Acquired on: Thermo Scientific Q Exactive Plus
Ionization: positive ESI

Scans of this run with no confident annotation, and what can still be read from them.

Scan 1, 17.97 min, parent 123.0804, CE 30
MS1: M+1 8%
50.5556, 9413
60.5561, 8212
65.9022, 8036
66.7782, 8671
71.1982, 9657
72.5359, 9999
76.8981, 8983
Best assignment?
Best ion formula, uncertain: C8H11O+. A better scan would help confirm this. Much of the strong signal is not assigned to this ion.

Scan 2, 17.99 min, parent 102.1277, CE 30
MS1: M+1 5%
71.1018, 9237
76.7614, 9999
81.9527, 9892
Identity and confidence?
Best ion formula, uncertain: C6H16N+. A better scan would help confirm this. Much of the strong signal is not assigned to this ion.

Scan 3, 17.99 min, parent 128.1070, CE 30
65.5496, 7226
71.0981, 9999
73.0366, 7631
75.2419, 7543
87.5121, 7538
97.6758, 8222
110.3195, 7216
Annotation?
Ion formula C7H14NO+; adduct and structure open. A better scan would help confirm this. Much of the strong signal is not assigned to this ion. The spectrum may be mixed.

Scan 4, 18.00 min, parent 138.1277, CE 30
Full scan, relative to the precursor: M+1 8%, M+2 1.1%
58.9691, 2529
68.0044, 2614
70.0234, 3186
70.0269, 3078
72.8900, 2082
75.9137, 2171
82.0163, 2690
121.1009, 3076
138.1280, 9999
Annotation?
Best ion formula, uncertain: C9H16N+. Much of the strong signal is not assigned to this ion.

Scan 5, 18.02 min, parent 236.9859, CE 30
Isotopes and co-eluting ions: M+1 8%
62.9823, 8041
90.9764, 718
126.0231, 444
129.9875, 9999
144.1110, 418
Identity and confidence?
Likely inorganic or metal-containing ion. Estimated probability 0.80.

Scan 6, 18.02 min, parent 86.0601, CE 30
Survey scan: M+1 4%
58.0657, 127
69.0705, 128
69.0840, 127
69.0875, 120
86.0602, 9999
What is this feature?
Ion formula C4H8NO+; adduct and structure open. A better scan would help confirm this.

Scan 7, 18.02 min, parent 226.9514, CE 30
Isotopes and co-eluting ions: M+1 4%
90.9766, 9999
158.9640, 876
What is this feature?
Reads as salt cluster ion (C3H3O6Na4+). Estimated probability 0.97.

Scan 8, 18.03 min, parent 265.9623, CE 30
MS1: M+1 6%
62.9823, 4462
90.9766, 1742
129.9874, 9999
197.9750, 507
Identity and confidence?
Likely inorganic or metal-containing ion. Estimated probability 0.80.

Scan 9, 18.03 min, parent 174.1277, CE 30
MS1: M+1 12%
90.9031, 116
92.9000, 573
106.0650, 123 <C7H8N+ loss of C5H8>
110.9110, 163
118.0650, 555 <C8H8N+ loss of C4H8>
132.0807, 1822 <C9H10N+ loss of C3H6>
133.0840, 110
133.9267, 402
144.0806, 238 <C10H10N+ loss of C2H6>
145.0887, 421 <C10H11N+•>
149.9401, 156
150.9413, 281
151.9374, 1581
158.0957, 185 <C11H12N+ loss of CH4>
159.1041, 536 <C11H13N+•>
160.8512, 101
169.9484, 270
172.1102, 110
174.1276, 9999 <C12H16N+ precursor>
What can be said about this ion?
Tentatively 2,2,4-Trimethyl-1,2-dihydroquinoline, CC1=CC(C)(C)Nc2ccccc21 or a related isomer (C12H15N, [M+H]+). Class: Quinolines and derivatives. Estimated probability 0.62.
Structure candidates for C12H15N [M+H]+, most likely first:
- 44% 2,2,4-Trimethyl-1,2-dihydroquinoline, CC1=CC(C)(C)Nc2ccccc21
- 56% not listed

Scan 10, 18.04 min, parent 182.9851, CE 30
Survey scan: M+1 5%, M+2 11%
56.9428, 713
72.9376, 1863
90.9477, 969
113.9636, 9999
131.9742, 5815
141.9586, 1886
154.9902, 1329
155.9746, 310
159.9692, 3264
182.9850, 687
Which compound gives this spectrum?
Likely inorganic or metal-containing ion. Estimated probability 0.80.

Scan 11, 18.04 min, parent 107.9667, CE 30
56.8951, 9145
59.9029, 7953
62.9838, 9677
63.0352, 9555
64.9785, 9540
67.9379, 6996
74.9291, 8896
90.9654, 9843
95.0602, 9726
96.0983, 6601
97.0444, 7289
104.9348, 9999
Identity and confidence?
Likely inorganic or metal-containing ion. Estimated probability 0.65.

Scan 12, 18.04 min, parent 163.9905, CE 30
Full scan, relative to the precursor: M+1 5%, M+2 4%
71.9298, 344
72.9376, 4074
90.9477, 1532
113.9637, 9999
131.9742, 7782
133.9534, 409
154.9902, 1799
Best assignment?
Likely inorganic or metal-containing ion. Estimated probability 0.80.

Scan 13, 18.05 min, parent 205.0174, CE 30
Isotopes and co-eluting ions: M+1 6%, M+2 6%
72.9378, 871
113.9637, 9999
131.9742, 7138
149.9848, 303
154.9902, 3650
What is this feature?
Likely inorganic or metal-containing ion. Estimated probability 0.80.

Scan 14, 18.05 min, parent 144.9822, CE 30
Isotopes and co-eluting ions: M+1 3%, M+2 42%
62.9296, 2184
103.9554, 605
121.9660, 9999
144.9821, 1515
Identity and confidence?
Likely inorganic or metal-containing ion. Estimated probability 0.80.

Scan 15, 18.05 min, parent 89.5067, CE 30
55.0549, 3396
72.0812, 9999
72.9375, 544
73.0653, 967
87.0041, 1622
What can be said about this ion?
Formula: undetermined. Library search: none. The spectrum may be mixed.

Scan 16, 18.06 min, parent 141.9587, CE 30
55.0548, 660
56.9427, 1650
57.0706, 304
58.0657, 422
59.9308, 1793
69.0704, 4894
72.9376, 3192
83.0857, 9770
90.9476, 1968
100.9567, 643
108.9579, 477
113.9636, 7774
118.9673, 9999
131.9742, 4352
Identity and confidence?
Likely inorganic or metal-containing ion. Estimated probability 0.80. The spectrum may be mixed.

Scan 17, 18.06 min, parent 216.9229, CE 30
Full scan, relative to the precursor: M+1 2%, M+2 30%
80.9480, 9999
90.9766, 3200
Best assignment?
Reads as salt cluster ion (C2H2O4ClNa4+). Estimated probability 0.97.

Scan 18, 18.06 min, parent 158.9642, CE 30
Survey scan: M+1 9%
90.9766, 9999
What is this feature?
Likely inorganic or metal-containing ion. Estimated probability 0.65.

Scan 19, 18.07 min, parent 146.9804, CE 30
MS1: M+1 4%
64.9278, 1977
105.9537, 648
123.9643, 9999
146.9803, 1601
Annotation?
Reads as magnesium adduct ion (MgC2H4N2O2Cl+). Estimated probability 0.69.
